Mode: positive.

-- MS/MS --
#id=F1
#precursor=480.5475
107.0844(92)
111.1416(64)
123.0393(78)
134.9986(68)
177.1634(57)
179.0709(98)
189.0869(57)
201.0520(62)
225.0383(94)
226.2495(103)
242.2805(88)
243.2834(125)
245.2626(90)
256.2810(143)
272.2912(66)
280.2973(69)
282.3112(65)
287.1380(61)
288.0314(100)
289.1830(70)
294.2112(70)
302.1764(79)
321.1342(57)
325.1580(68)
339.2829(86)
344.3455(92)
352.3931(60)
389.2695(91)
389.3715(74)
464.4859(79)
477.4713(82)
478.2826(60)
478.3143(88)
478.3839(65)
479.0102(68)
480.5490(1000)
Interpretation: Ion formula probably C33H70N+. It comes off at 12.0 min.

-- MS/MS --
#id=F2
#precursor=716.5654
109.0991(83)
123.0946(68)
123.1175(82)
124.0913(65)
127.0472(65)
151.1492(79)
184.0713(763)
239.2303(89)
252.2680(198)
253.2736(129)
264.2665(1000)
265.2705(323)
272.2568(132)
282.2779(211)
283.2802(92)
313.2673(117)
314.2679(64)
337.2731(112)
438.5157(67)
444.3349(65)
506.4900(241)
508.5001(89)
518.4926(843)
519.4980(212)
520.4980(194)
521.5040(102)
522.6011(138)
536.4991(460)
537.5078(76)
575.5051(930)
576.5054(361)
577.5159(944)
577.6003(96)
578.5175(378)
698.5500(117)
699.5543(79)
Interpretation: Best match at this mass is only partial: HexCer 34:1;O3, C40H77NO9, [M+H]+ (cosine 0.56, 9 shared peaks). Tentative formulas, best first: C40H78NO9+ 0.30. Small ions: 123.1175 C9H15+. It comes off at 10.0 min.

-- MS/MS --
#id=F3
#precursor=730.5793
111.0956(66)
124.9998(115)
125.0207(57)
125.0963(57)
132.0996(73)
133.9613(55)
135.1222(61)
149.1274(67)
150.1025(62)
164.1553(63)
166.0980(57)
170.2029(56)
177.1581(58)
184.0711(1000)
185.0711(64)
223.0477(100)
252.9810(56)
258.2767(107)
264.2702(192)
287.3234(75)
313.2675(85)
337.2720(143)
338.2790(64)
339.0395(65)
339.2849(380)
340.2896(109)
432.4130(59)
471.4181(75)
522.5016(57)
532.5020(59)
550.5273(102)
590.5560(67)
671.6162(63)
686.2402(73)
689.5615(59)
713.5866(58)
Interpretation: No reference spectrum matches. Formula: undetermined. Small ions: 149.1274 C6H17N2O2+, 125.0963 C8H13O+. It comes off at 10.4 min.

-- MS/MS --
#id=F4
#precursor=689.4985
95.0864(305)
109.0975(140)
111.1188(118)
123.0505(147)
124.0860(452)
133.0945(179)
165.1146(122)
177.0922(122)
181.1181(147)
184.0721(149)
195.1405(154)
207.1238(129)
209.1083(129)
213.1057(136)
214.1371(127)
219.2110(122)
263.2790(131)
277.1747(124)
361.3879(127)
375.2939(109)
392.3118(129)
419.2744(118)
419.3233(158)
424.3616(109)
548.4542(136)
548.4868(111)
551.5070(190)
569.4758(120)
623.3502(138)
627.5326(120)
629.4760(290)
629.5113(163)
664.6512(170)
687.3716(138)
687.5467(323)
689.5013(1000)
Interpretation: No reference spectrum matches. Formula: undetermined. Precursor loses C2H4O2 to 629.4760. Small ions: 124.0860 C6H10N3+. It comes off at 10.5 min.

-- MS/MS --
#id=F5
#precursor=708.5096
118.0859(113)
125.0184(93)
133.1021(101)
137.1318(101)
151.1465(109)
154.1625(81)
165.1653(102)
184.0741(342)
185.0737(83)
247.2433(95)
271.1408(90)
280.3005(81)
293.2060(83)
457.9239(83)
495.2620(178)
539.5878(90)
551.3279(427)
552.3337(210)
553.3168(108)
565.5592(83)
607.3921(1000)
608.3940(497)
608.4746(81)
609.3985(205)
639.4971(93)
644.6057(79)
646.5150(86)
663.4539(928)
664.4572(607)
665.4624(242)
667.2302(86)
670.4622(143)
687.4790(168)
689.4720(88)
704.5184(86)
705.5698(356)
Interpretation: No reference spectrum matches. Formula: undetermined. Precursor loses C2H7N to 663.4539. Small ions: 137.1318 C10H17+, 118.0859 C5H12NO2+. It comes off at 11.3 min.

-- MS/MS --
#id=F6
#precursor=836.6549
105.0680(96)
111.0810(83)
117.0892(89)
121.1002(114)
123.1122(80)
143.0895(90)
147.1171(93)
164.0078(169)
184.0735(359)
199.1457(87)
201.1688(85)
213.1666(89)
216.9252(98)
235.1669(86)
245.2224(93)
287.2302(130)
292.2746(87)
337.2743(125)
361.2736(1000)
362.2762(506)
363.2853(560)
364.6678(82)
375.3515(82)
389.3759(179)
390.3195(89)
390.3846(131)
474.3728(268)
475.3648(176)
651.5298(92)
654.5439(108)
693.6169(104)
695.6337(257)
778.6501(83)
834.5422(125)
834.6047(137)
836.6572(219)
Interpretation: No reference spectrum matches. Formula: undetermined. Small ions: 147.1171 C11H15+, 121.1002 C9H13+, 111.0810 C7H11O+. It comes off at 10.8 min.

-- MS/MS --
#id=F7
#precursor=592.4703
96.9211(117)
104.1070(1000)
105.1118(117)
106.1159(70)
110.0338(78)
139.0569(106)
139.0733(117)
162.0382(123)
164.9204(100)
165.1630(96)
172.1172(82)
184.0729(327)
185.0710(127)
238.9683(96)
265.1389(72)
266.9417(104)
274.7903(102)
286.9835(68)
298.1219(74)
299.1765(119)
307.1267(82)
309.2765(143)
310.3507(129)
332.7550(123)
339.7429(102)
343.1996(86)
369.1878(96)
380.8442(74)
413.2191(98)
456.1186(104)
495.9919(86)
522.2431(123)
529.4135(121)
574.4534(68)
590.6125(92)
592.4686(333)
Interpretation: Ion formula probably C32H67NO6P+. This scan alone may not settle the call. (p = 0.52). It comes off at 13.3 min.
Peak assignments: 592.4686 = precursor | 574.4534 = C32H65NO5P+ (loss of H2O) | 309.2765 = C20H37O2+ | 165.1630 = C12H21+ | 104.1070 = C5H14NO+

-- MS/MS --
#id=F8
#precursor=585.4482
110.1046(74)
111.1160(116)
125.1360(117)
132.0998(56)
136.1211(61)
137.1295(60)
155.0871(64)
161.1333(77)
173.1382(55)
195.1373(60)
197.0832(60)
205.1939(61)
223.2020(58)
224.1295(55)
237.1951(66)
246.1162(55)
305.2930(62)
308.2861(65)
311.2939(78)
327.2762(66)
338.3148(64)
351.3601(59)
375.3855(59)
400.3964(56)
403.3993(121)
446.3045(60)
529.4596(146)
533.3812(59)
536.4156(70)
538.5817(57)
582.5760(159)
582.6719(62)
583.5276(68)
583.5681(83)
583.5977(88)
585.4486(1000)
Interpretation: Ion formula probably C37H61O5+. It comes off at 11.0 min.

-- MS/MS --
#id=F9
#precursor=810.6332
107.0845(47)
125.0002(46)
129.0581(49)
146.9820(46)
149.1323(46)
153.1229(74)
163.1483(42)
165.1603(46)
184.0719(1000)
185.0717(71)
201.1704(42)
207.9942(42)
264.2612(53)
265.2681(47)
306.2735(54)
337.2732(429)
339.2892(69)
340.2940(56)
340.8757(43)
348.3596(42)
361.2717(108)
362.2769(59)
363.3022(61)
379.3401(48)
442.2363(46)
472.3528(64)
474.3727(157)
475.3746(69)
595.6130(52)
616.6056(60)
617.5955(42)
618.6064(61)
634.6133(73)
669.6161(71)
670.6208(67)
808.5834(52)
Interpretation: Ion formula probably C47H89NO7P+. (p = 0.87). It comes off at 10.9 min.
Peak assignments: 670.6208 = C41H85NO3P+ | 669.6161 = C45H81O3+ | 634.6133 = C41H80NO3+ | 595.6130 = C43H79+ | 472.3528 = C26H51NO4P+ | 361.2717 = C23H37O3+ | 348.3596 = C24H46N+ | 339.2892 = C21H39O3+ | 337.2732 = C21H37O3+ | 163.1483 = C12H19+ | 149.1323 = C11H17+ | 125.0002 = C2H6O4P+ | 107.0845 = C8H11+

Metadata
Species: Homo sapiens
MS platform: maXis
Study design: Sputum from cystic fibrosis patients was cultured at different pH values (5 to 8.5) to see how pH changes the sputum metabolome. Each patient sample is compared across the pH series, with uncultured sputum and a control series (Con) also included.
Clinical group: cystic fibrosis
Material: cystic fibrosis sputum
Treatment: culture in medium at set pH
Dose: pH 8
Data set: WinCF pH Experiment Dec 2015
MassIVE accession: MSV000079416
